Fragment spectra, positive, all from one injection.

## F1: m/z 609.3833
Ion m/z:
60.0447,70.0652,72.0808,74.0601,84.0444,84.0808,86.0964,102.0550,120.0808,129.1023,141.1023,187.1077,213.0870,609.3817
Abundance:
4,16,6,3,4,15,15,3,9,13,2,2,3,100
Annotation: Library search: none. Formula: undetermined. Small ions: 141.1023 C7H13N2O+, 129.1023 C6H13N2O+, 120.0808 C8H10N+, 102.0550 C4H8NO2+, 86.0964 C5H12N+, 84.0808 C5H10N+, 84.0444 C4H6NO+, 74.0601 C3H8NO+, 72.0808 C4H10N+, 70.0652 C4H8N+, 60.0447 C2H6NO+. Retention 282 s.

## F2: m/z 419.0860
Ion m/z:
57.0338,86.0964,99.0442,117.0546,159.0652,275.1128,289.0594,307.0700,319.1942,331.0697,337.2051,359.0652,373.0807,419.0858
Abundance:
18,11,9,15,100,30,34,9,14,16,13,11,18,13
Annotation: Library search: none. Candidate ion formulas, none certain: C14H19N4O9S+ 0.10. Losses from the precursor: CH2O2 to 373.0807, C2H4O2 to 359.0652. Small ions: 159.0652 C7H11O4+, 117.0546 C5H9O3+, 99.0442 C5H7O2+, 86.0964 C5H12N+, 57.0338 C3H5O+. Retention 271 s.

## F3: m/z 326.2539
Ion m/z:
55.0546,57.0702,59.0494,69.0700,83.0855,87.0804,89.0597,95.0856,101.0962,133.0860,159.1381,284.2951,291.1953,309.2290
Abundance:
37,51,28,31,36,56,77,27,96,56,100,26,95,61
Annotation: Tentative composition C15H36NO6+. Confidence 0.66. Retention 273 s.
Annotated peaks: 55.0546 C4H7+ | 57.0702 C4H9+ | 59.0494 C3H7O+ | 69.0700 C5H9+ | 83.0855 C6H11+ | 87.0804 C5H11O+ | 89.0597 C4H9O2+ | 95.0856 C7H11+ | 101.0962 C6H13O+ | 133.0860 C6H13O3+ | 159.1381 C9H19O2+

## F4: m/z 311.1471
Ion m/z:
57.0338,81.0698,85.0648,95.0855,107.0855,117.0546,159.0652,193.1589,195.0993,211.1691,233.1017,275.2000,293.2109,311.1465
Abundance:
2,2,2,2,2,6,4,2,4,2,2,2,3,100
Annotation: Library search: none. Formula: undetermined. Small ions: 159.0652 C7H11O4+, 117.0546 C5H9O3+, 107.0855 C8H11+, 95.0855 C7H11+, 85.0648 C5H9O+, 81.0698 C6H9+, 57.0338 C3H5O+. Retention 278 s.

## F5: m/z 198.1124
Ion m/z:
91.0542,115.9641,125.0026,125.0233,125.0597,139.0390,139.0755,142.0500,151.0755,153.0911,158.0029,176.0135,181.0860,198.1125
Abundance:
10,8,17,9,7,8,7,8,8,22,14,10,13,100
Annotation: Tentative composition C10H16NO3+. Confidence 0.76. Retention 272 s.
Annotated peaks: 91.0542 C7H7+ | 125.0233 C6H5O3+ | 125.0597 C7H9O2+ | 139.0390 C7H7O3+ | 139.0755 C8H11O2+ | 142.0500 C6H8NO3+ | 151.0755 C9H11O2+ | 153.0911 C9H13O2+ | 181.0860 C10H13O3+ | 198.1125 precursor

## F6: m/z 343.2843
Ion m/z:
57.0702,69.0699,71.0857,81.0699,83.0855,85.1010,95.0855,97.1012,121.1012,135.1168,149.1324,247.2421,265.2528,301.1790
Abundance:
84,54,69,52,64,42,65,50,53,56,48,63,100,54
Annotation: Tentatively 9-acetyloxyoctadecanoic acid, CCCCCCCCCC(CCCCCCCC(=O)O)OC(C)=O or a related isomer (C20H38O4, [M+H]+). Confidence 0.52. Retention 276 s.
Annotated peaks: 57.0702 C4H9+ | 69.0699 C5H9+ | 71.0857 C5H11+ | 81.0699 C6H9+ | 83.0855 C6H11+ | 85.1010 C6H13+ | 95.0855 C7H11+ | 97.1012 C7H13+ | 121.1012 C9H13+ | 135.1168 C10H15+ | 149.1324 C11H17+ | 247.2421 C18H31+ | 265.2528 C18H33O+
Possible structures for C20H38O4 [M+H]+ (probability): 9-acetyloxyoctadecanoic acid, CCCCCCCCCC(CCCCCCCC(=O)O)OC(C)=O, p=5% | 12-acetyloxyoctadecanoic acid, CCCCCCC(CCCCCCCCCCC(=O)O)OC(C)=O, p=5% | 8-acetyloxyoctadecanoic acid, CCCCCCCCCCC(CCCCCCC(=O)O)OC(C)=O, p=5% | 10-acetyloxyoctadecanoic acid, CCCCCCCCC(CCCCCCCCC(=O)O)OC(C)=O, p=3% | none of these, p=82%

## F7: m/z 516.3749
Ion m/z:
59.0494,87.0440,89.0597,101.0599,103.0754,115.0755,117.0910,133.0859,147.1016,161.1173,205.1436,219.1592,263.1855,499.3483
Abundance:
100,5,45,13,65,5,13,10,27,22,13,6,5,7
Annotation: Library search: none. Formula: undetermined. Small ions: 161.1173 C8H17O3+, 147.1016 C7H15O3+, 133.0859 C6H13O3+, 117.0910 C6H13O2+, 103.0754 C5H11O2+, 101.0599 C5H9O2+, 89.0597 C4H9O2+, 87.0440 C4H7O2+, 59.0494 C3H7O+. Retention 276 s.

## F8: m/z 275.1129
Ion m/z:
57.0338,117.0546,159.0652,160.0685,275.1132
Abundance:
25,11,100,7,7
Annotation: Tentative composition C12H19O7+. Possibly formed in the source. Confidence 0.83. Retention 268 s.
Annotated peaks: 57.0338 C3H5O+ | 117.0546 C5H9O3+ | 159.0652 C7H11O4+ | 275.1132 precursor

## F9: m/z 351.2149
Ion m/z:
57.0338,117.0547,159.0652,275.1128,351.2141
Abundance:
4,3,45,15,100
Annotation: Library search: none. Formula: undetermined. Small ions: 159.0652 C7H11O4+, 117.0547 C5H9O3+, 57.0338 C3H5O+. Retention 278 s.

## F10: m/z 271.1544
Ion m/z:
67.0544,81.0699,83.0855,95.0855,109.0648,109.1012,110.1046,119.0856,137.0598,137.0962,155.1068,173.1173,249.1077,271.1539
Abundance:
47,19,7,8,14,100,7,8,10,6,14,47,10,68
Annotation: Ion C14H23O5+, likely [M+H]+ of C14H22O5; structure open. Class: Fatty Acyls. Confidence 0.76. Retention 282 s.
Annotated peaks: 67.0544 C5H7+ | 81.0699 C6H9+ | 83.0855 C6H11+ | 95.0855 C7H11+ | 109.0648 C7H9O+ | 109.1012 C8H13+ | 119.0856 C9H11+ | 137.0598 C8H9O2+ | 137.0962 C9H13O+ | 155.1068 C9H15O2+ | 173.1173 C9H17O3+ | 271.1539 precursor

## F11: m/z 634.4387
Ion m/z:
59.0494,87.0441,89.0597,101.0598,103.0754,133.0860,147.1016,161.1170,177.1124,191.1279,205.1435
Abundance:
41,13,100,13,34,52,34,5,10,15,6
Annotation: Ion C29H64NO13+, likely [M+NH4]+ of C29H60O13; structure open. Class: Organooxygen compounds. Confidence 0.88. Retention 269 s.
Annotated peaks: 59.0494 C3H7O+ | 87.0441 C4H7O2+ | 89.0597 C4H9O2+ | 101.0598 C5H9O2+ | 103.0754 C5H11O2+ | 133.0860 C6H13O3+ | 147.1016 C7H15O3+ | 161.1170 C8H17O3+ | 177.1124 C8H17O4+ | 191.1279 C9H19O4+ | 205.1435 C10H21O4+
Possible structures for C29H60O13 [M+NH4]+ (probability): CCCCOCCOCCOCCOCCOCCOCCOCCOCCOCCOCCOCCOCCOC, p=14% | none of these, p=86%

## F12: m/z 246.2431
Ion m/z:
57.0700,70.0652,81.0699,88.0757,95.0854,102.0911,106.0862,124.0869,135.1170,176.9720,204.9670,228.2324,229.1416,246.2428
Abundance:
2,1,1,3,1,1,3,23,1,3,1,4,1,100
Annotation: Composition C14H32NO2+; not identified further. Retention 279 s.

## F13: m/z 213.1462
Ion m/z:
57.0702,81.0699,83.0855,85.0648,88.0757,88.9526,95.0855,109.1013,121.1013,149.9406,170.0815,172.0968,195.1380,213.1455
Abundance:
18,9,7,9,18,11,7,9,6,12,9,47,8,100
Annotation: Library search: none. Formula: undetermined. Small ions: 57.0702 C4H9+. Retention 280 s.

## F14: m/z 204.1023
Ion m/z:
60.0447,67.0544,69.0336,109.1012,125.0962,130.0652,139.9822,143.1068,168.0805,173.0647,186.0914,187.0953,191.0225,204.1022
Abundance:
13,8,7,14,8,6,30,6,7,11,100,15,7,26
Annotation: [M+H]+ of C12H13NO2; best candidate, uncertain: Indole-3-butyric acid, O=C(O)CCCc1c[nH]c2ccccc12. Confidence 0.53. Retention 282 s.
Annotated peaks: 60.0447 C2H6NO+ | 67.0544 C5H7+ | 69.0336 C4H5O+ | 130.0652 C9H8N+ | 168.0805 C12H10N+ | 186.0914 C12H12NO+ | 204.1022 precursor
Possible structures for C12H13NO2 [M+H]+ (probability): Indole-3-butyric acid, O=C(O)CCCc1c[nH]c2ccccc12, p=53% | 4-(1H-indol-2-yl)butanoic acid, O=C(O)CCCc1cc2ccccc2[nH]1, p=3% | none of these, p=44%

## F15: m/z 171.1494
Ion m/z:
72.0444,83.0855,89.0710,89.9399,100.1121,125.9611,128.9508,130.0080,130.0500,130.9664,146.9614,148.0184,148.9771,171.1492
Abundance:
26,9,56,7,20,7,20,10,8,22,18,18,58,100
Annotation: Tentative composition C9H19N2O+. Retention 270 s.

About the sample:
Source: Baboon
MS platform: Q Exactive
Study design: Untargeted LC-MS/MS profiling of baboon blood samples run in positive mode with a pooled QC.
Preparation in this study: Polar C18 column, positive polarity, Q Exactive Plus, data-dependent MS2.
This injection: material: blood; method: Polar C18, positive polarity, Q Exactive Plus, ddMS2
Title: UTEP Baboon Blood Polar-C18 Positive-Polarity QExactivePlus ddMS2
